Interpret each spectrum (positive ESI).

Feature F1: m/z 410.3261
59.0608  12
71.0858  10 = C5H11+
75.0317  5
75.0443  10 = C3H7O2+
80.9483  8
81.0702  7 = C6H9+
112.9999  42
140.0681  23
196.1696  54 = C12H22NO+
221.1532  6 = C14H21O2+ loss of C10H23NO2
292.2273  8 = C18H30NO2+ loss of C6H14O2
310.2371  100 = C18H32NO3+ loss of C6H12O
347.2582  6 = C22H35O3+ loss of C2H9NO
410.3247  22 = C24H44NO4+ precursor
Assignment: Ion formula probably C24H44NO4+. (p = 0.73). Retention time: 4.4 min.

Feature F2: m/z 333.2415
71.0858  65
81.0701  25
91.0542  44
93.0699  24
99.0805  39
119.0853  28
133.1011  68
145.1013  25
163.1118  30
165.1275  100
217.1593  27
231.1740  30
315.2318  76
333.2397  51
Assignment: Neutral losses: H2O to 315.2318. Low-mass fragments fit 165.1275 C11H17O+, 163.1118 C11H15O+, 145.1013 C11H13+, 133.1011 C10H13+, 119.0853 C9H11+, 99.0805 C6H11O+, 93.0699 C7H9+, 91.0542 C7H7+, 81.0701 C6H9+, 71.0858 C5H11+. Commonly read as 91.0542 (benzyl or tropylium), though other structures fit. Retention time: 4.4 min.

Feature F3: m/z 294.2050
57.0704  60 = C4H9+
71.0857  50 = C5H11+
73.0286  48 = C3H5O2+
80.9480  52
81.0699  69 = C6H9+
93.0701  43 = C7H9+
95.0855  65 = C7H11+ loss of C10H17NO3
109.1015  40 = C8H13+ loss of C9H15NO3
121.1012  63 = C9H13+ loss of C8H15NO3
135.1169  56 = C10H15+ loss of C7H13NO3
179.1436  85 = C12H19O+ loss of C5H9NO2
207.1745  49 = C14H23O+ loss of C3H5NO2
221.1176  64 = C13H17O3+ loss of C4H11N
238.1801  100 = C14H24NO2+ loss of C3H4O
Assignment: Ion formula probably C17H28NO3+. (p = 0.54). Retention time: 4.5 min.

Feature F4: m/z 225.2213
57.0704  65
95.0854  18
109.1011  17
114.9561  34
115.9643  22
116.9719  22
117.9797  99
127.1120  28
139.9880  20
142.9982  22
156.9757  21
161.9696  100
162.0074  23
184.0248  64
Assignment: Ion C15H29O+, likely [M+H]+ of C15H28O; structure open. Some main peaks are unassigned, so the spectrum may be mixed. Retention time: 4.5 min.

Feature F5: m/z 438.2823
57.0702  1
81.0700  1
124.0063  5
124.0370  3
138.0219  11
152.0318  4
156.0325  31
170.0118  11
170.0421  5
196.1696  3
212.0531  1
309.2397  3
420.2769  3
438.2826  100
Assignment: Ion formula probably C22H41NNaO6+. Retention time: 4.5 min.

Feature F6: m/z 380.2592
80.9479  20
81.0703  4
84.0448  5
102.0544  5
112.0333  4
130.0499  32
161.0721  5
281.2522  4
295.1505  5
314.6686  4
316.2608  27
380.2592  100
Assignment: Ion formula probably C25H34NO2+. This scan alone may not settle the call. Retention time: 4.5 min.

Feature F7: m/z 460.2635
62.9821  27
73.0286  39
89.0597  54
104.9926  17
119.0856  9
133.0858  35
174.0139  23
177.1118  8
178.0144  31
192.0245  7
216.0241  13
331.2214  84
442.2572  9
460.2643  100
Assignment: Neutral losses: C5H7NO3 to 331.2214. Low-mass fragments fit 133.0858 C6H13O3+, 119.0856 C9H11+, 89.0597 C4H9O2+, 73.0286 C3H5O2+. Commonly read as 133.0858 (polyethylene glycol unit), 89.0597 (polyethylene glycol unit), though other structures fit. Retention time: 4.5 min.

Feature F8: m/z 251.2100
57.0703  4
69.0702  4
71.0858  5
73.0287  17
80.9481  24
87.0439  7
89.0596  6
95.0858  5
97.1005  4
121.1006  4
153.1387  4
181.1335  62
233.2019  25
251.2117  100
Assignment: Low-mass fragments fit 153.1387 C9H17N2+, 121.1006 C9H13+, 97.1005 C7H13+, 71.0858 C5H11+, 69.0702 C5H9+, 57.0703 C4H9+. Retention time: 4.5 min.

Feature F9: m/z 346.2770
57.0705  1
71.0860  1
80.9480  1
81.0701  2
87.0264  2
89.0598  1
95.0856  2
97.1012  1
105.0369  27 = C4H9OS+
122.0634  19 = C4H12NOS+
123.1169  1
282.2786  100 = C18H36NO+ loss of CH4OS
283.2820  8
346.2771  8 = C19H40NO2S+ precursor
Assignment: Ion C19H40NO2S+, likely [M+H]+ of C19H39NO2S; structure open. (p = 0.78). Retention time: 4.5 min.

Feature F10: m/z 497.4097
59.0608  1
60.0811  1
80.9479  2
86.0965  6 = C5H12N+
89.0598  2
101.0710  2 = C4H9N2O+
104.1070  54 = C5H14NO+
105.0700  6 = C8H9+
105.1105  4
124.9998  4
184.0735  6
361.2722  2
427.3311  1
497.4108  100 = C32H53N2O2+ precursor
Assignment: Ion formula probably C32H53N2O2+. (p = 0.61). Retention time: 4.6 min.

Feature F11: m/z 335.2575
71.0859  23 = C5H11+
80.9479  25
81.0701  7 = C6H9+
82.9448  6
89.0419  7
90.9226  5
91.0541  5 = C7H7+
99.0803  6 = C6H11O+
107.0855  5 = C8H11+
109.0655  5 = C7H9O+
133.1015  5 = C10H13+
165.1275  100 = C11H17O+ loss of C10H18O2
293.2061  6
335.2587  24 = C21H35O3+ precursor
Assignment: Ion formula probably C21H35O3+. (p = 0.79). Retention time: 4.6 min.

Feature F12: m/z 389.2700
57.0705  1
80.9480  2
81.0699  1
89.0597  29
109.1011  2 = C8H13+
133.0859  17
134.0888  1
166.0858  1
177.1118  5
184.9407  1
220.1349  2
371.2313  1
372.2555  1
389.2663  100 = C24H37O4+ precursor
Assignment: Ion formula probably C24H37O4+. This scan alone may not settle the call. (p = 0.64). Retention time: 4.6 min.

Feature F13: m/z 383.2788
57.0703  31 = C4H9+
71.0858  27 = C5H11+
75.0443  58 = C3H7O2+
80.9479  12
81.0699  17 = C6H9+
85.1014  16 = C6H13+
95.0853  27 = C7H11+
109.1012  19 = C8H13+
112.9998  100
123.0440  70 = C7H7O2+
133.1010  16 = C10H13+
161.0960  14 = C11H13O+
347.2578  90 = C22H35O3+ loss of 2 H2O
365.2695  31 = C22H37O4+ loss of H2O
Assignment: Ion C22H39O5+, likely [M+H]+ of C22H38O5; structure open. (p = 0.84). Retention time: 4.6 min.
Ranked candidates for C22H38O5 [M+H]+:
CCC(C)CCCCCCCCCCCCC(=O)C1=C(O)C(CO)OC1=O, p=0.44
CCCCCCCCCCCCCCCC(O)=C1C(=O)CC(CO)OC1=O, p=0.08
none of these, p=0.48

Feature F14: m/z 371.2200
73.0286  22 = C3H5O2+
80.9480  7
87.0440  13 = C4H7O2+
88.1121  2
89.0597  100
91.0575  3
107.0700  2
133.0859  64
177.1119  13
219.9992  2
239.1488  2
243.0086  2
327.2002  8
371.2233  11 = C23H31O4+ precursor
Assignment: Ion C23H31O4+, likely [M+H]+ of C23H30O4; structure open. This scan alone may not settle the call. (p = 0.79). Retention time: 4.7 min.

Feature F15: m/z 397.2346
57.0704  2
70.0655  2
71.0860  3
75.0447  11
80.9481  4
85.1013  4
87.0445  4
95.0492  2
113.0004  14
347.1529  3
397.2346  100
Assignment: Low-mass fragments fit 95.0492 C6H7O+, 87.0445 C4H7O2+, 85.1013 C6H13+, 75.0447 C3H7O2+, 71.0860 C5H11+, 70.0655 C4H8N+, 57.0704 C4H9+. Retention time: 4.7 min.

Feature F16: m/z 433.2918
80.9481  10
81.0701  2 = C6H9+
89.0597  33
95.0855  4 = C7H11+
97.9266  2
107.0860  3 = C8H11+
123.1167  2 = C9H15+
133.0858  18
152.1069  11
177.1122  4
222.1858  8
234.1846  3
415.2512  2
433.2925  100 = C24H42NaO5+ precursor
Assignment: Ion formula probably C24H42NaO5+. (p = 0.57). Retention time: 4.7 min.

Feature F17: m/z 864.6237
57.0703  21 = C4H9+
69.0700  2
71.0858  21 = C5H11+
73.0650  10 = C4H9O+
85.1012  17 = C6H13+
87.0441  12 = C4H7O2+
89.0597  100 = C4H9O2+
117.0909  11 = C6H13O2+
131.0704  5 = C6H11O3+
133.0859  36 = C6H13O3+
177.1119  11 = C8H17O4+
247.9044  2
448.3511  2
548.5606  3
Assignment: Ion C42H90NO16+, likely [M+NH4]+ of C42H86O16; structure open. Class: Organooxygen compounds. (p = 0.89). Retention time: 4.8 min.
Ranked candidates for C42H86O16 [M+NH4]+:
CCCCCCCCCCCCOCCOCCOCCOCCOCCOCCOCCOCCOCCOCCOCCOCCOCCOCCOCCO, p=0.30
none of these, p=0.70

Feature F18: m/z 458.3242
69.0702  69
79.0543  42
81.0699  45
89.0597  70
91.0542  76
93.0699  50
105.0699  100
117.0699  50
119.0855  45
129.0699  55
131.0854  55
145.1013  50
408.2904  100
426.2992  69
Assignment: Neutral losses: CH4O to 426.2992. Low-mass fragments fit 145.1013 C11H13+, 131.0854 C10H11+, 129.0699 C10H9+, 119.0855 C9H11+, 117.0699 C9H9+, 105.0699 C8H9+, 93.0699 C7H9+, 91.0542 C7H7+, 89.0597 C4H9O2+, 81.0699 C6H9+, 79.0543 C6H7+, 69.0702 C5H9+. Commonly read as 91.0542 (benzyl or tropylium), 89.0597 (polyethylene glycol unit), though other structures fit. Retention time: 4.8 min.

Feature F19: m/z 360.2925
57.0705  2
71.0861  1
87.0266  1
95.0860  2
97.1015  1
105.0369  31 = C4H9OS+
109.1017  1
122.0634  25 = C4H12NOS+
163.0758  1
296.2941  100 = C19H38NO+ loss of CH4OS
297.2975  9
360.2933  8 = C20H42NO2S+ precursor
Assignment: Ion C20H42NO2S+, likely [M+H]+ of C20H41NO2S; structure open. (p = 0.72). Retention time: 4.9 min.

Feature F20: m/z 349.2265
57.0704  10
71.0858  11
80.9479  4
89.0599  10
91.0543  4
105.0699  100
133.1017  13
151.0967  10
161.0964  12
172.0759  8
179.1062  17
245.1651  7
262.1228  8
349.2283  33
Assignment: Low-mass fragments fit 133.1017 C10H13+, 105.0699 C8H9+, 89.0599 C4H9O2+, 71.0858 C5H11+, 57.0704 C4H9+. Formula candidates: C23H29N2O+, score 0.18. Retention time: 4.9 min.

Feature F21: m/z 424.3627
57.0703  26 = C4H9+
71.0858  25 = C5H11+
73.0650  4 = C4H9O+
85.1012  18 = C6H13+
89.0597  100
97.1011  3
99.1168  3
133.0859  47
151.0965  4
177.1121  9
195.1225  3
239.1488  16 = C10H23O6+ loss of C12H27N
257.2475  4
407.3368  19 = C22H47O6+ loss of NH3
Assignment: [M+NH4]+ of C22H46O6; a weak lead is Laureth-5, CCCCCCCCCCCCOCCOCCOCCOCCOCCO or something close to it. Class: Organooxygen compounds. (p = 0.69). Retention time: 4.9 min.
Ranked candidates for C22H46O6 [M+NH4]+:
Laureth-5, CCCCCCCCCCCCOCCOCCOCCOCCOCCO, p=0.69
CCCCCC(C)CCCCCOCCOCCOCCOCCOCCO, p=0.07
CCCCCCCCC(C)CCOCCOCCOCCOCCOCCO, p=0.06
CCCCCCC(C)CCCCOCCOCCOCCOCCOCCO, p=0.03
none of these, p=0.15

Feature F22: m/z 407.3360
57.0703  35 = C4H9+
71.0859  29 = C5H11+
73.0651  4
80.9481  9
83.0860  3
85.1015  21 = C6H13+
88.1122  12
89.0598  100
133.0859  41
177.1127  5
195.1230  6 = C8H19O5+
235.1152  3
239.1484  4
363.3110  10 = C20H43O5+ loss of C2H4O
Assignment: [M+H]+ of C22H46O6; probably Laureth-5, CCCCCCCCCCCCOCCOCCOCCOCCOCCO or a near isomer. Class: Organooxygen compounds. (p = 0.88). Retention time: 5.0 min.
Ranked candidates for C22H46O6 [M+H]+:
Laureth-5, CCCCCCCCCCCCOCCOCCOCCOCCOCCO, p=0.88
none of these, p=0.12

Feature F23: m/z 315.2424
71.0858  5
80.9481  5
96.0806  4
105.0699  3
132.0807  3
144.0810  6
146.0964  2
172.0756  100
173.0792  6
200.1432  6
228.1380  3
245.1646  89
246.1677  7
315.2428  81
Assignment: Formula candidates: C20H31N2O+, score 0.86. If right, neutral C20H30N2O, [M+H]+. If C20H31N2O+: assigned ions: 245.1646 C15H21N2O+, 200.1432 C14H18N+, 172.0756 C11H10NO+, 144.0810 C10H10N+, 71.0858 C5H11+. Retention time: 5.0 min.

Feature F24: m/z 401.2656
58.0132  1
73.0288  13 = C3H5O2+
80.9479  9
89.0599  9
133.0863  3
164.1430  2
170.9440  2
205.1230  2
361.3220  2
401.2668  100 = C20H42KO5+ precursor
Assignment: [M+K]+ of C20H42O5; a weak lead is 3,6,9,12-Tetraoxatetracosan-1-ol, CCCCCCCCCCCCOCCOCCOCCOCCO or something close to it. This ion alone may not settle the call. (p = 0.55). Retention time: 5.1 min.

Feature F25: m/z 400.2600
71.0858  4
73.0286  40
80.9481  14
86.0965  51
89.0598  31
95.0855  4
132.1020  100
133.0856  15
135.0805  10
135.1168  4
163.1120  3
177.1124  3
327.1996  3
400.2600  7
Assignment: Low-mass fragments fit 135.0805 C9H11O+, 132.1020 C6H14NO2+, 89.0598 C4H9O2+, 86.0965 C5H12N+, 73.0286 C3H5O2+. Commonly read as 89.0598 (polyethylene glycol unit), 86.0965 (leucine or isoleucine immonium), though other structures fit. Retention time: 5.2 min.

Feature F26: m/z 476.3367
57.0705  5 = C4H9+
64.9777  7
69.0706  7 = C5H9+
80.9480  9
87.0441  7 = C4H7O2+
89.0597  100
133.0858  73
177.1120  12
Assignment: Ion formula probably C28H46NO5+. This spectrum alone may not be enough to confirm it. (p = 0.79). Retention time: 5.2 min.

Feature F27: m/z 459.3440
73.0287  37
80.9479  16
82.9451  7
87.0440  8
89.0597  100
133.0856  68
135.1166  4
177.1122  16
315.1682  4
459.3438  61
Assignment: Low-mass fragments fit 89.0597 C4H9O2+, 87.0440 C4H7O2+, 73.0287 C3H5O2+. Commonly read as 89.0597 (polyethylene glycol unit), though other structures fit. Formula candidates: C24H47N2O6+, score 0.16. Retention time: 5.2 min.

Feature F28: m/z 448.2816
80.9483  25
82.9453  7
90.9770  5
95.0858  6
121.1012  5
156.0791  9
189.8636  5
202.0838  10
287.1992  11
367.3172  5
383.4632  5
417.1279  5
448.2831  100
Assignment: Ion formula probably C27H39NNaO3+. Retention time: 5.3 min.

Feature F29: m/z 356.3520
69.0702  13 = C5H9+
73.0286  100 = C3H5O2+
80.9480  40
82.9451  22
83.0857  21 = C6H11+
86.0965  100 = C5H12N+
89.0597  85
95.0857  27 = C7H11+
132.1019  63 = C6H14NO2+
133.0859  33
283.1747  11
309.9003  31
315.1899  41
338.3419  43 = C22H44NO+ loss of H2O
Assignment: Ion formula probably C22H46NO2+. This scan alone may not settle the call. (p = 0.84). Retention time: 5.3 min.

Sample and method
Source given for the study: environmental samples
MS platform: Q Exactive
Study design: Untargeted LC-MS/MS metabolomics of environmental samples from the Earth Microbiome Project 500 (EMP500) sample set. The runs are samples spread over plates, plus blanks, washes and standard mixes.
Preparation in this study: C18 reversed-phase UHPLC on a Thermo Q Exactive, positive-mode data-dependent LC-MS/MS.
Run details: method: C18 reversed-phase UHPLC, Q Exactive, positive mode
Data set: EMP 500 Metabolomics
